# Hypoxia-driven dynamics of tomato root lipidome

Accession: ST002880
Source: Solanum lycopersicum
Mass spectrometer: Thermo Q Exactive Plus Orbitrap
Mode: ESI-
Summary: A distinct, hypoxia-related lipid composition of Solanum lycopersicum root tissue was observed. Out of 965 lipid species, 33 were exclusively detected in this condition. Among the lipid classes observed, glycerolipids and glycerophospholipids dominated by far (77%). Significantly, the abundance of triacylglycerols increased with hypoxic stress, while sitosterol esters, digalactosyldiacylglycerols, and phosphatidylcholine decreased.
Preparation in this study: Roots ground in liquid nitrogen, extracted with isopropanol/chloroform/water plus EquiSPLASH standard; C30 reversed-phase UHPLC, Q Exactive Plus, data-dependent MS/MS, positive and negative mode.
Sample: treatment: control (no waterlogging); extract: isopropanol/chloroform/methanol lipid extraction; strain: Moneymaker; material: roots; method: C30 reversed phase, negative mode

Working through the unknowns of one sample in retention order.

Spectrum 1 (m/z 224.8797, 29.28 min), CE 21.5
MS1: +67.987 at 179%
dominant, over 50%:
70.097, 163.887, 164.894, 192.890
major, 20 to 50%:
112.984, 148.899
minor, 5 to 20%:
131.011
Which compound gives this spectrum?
Reads as inorganic or metal-containing ion. Estimated probability 0.80.

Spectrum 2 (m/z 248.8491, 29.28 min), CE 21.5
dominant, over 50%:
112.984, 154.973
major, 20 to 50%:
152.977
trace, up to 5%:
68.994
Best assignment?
Reads as inorganic or metal-containing ion. Estimated probability 0.80. The spectrum may be mixed.

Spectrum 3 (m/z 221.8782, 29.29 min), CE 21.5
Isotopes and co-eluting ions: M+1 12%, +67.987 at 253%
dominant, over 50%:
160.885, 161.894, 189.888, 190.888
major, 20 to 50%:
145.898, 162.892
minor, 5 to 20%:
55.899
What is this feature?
Reads as inorganic or metal-containing ion. Estimated probability 0.80.

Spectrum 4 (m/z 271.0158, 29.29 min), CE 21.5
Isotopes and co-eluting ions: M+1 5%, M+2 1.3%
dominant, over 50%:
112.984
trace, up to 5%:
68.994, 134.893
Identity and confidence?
Reads as inorganic or metal-containing ion. Estimated probability 0.80.

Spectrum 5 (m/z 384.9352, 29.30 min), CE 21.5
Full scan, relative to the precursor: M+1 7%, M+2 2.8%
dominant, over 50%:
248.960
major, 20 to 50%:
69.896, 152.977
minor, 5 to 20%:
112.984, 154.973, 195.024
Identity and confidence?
Reads as inorganic or metal-containing ion. Estimated probability 0.80.

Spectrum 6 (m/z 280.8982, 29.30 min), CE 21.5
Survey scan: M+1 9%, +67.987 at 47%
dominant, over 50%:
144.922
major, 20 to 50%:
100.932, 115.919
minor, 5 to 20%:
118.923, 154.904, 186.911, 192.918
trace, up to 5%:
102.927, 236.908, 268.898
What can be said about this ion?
Reads as inorganic or metal-containing ion. Estimated probability 0.80.

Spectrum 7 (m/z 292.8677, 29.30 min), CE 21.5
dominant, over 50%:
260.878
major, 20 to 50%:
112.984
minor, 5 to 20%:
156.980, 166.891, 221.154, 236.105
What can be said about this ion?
Reads as inorganic or metal-containing ion. Estimated probability 0.80.

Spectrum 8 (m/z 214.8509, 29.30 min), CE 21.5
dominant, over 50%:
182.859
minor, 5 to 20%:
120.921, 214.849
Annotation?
Reads as inorganic or metal-containing ion. A better scan would help confirm this. Estimated probability 0.78. The spectrum may be mixed.

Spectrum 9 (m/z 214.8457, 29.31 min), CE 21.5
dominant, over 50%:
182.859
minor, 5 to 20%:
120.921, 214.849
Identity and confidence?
Reads as inorganic or metal-containing ion. A better scan would help confirm this. Estimated probability 0.78. The spectrum may be mixed.

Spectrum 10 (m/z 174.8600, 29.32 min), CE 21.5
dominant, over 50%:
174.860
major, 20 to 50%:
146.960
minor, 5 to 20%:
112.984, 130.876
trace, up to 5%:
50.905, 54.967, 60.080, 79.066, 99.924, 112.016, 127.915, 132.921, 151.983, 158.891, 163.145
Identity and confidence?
Reads as inorganic or metal-containing ion. Estimated probability 0.80. The spectrum may be mixed.

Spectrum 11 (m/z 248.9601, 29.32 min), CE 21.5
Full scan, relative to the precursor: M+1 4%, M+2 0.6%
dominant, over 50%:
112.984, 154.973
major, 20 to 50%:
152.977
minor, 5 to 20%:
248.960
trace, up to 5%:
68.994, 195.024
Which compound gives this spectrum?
Reads as inorganic or metal-containing ion. Estimated probability 0.80.

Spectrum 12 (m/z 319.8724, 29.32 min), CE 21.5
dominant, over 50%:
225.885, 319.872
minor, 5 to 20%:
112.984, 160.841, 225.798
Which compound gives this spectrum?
Reads as inorganic or metal-containing ion. Estimated probability 0.80.

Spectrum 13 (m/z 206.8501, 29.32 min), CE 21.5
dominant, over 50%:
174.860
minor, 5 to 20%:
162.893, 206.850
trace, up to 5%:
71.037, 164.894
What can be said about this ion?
Reads as inorganic or metal-containing ion. Estimated probability 0.80.

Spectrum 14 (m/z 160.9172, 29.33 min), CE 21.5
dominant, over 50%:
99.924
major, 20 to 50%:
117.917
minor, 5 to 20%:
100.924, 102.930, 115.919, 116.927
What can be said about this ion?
Reads as inorganic or metal-containing ion. Estimated probability 0.80. The spectrum may be mixed.

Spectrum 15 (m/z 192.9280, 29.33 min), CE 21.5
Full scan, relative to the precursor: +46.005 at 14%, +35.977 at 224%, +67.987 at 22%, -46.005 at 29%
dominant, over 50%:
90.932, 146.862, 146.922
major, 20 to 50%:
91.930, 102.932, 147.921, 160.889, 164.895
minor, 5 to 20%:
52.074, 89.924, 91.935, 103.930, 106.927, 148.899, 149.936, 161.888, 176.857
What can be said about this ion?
Reads as inorganic or metal-containing ion. Estimated probability 0.80.

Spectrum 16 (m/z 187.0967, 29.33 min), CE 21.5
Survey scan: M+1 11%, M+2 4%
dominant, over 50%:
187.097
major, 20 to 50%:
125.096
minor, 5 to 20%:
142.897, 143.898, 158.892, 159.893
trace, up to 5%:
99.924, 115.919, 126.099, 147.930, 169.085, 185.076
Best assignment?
Reads as inorganic or metal-containing ion. A better scan would help confirm this. Estimated probability 0.78.

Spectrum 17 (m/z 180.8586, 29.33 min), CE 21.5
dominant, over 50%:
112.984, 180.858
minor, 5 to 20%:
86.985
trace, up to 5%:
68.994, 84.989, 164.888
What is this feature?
Reads as inorganic or metal-containing ion. Estimated probability 0.80. The spectrum may be mixed.

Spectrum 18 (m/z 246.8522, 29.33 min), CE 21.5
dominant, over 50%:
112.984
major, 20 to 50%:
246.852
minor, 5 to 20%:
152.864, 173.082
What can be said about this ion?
Reads as inorganic or metal-containing ion. Estimated probability 0.80.

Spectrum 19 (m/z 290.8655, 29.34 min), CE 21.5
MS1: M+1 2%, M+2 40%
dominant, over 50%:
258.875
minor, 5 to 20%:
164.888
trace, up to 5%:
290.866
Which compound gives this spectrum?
Reads as inorganic or metal-containing ion. A better scan would help confirm this. Estimated probability 0.78.

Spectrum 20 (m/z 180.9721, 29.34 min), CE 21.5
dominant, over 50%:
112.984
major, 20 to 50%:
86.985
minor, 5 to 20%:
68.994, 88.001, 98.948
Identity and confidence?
Reads as inorganic or metal-containing ion. Estimated probability 0.80. The spectrum may be mixed.

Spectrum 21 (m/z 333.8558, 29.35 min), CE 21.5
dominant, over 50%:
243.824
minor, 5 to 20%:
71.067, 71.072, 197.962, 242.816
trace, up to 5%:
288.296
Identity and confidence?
Reads as inorganic or metal-containing ion. Estimated probability 0.80.

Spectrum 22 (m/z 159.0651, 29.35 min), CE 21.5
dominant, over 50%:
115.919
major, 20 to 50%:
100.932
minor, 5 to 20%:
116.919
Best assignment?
Reads as inorganic or metal-containing ion. Estimated probability 0.80. The spectrum may be mixed.

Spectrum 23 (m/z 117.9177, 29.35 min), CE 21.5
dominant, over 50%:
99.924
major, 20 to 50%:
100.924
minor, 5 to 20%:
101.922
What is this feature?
Reads as inorganic or metal-containing ion. A better scan would help confirm this. Estimated probability 0.78. The spectrum may be mixed.

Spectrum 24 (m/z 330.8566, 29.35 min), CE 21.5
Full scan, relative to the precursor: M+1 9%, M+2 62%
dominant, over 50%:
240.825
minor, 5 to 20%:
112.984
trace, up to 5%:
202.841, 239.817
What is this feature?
Reads as inorganic or metal-containing ion. A better scan would help confirm this. Estimated probability 0.78.

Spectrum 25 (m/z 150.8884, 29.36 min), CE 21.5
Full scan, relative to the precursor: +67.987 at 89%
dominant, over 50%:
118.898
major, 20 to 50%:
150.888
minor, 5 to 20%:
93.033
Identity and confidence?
Reads as inorganic or metal-containing ion. A better scan would help confirm this. Estimated probability 0.78.
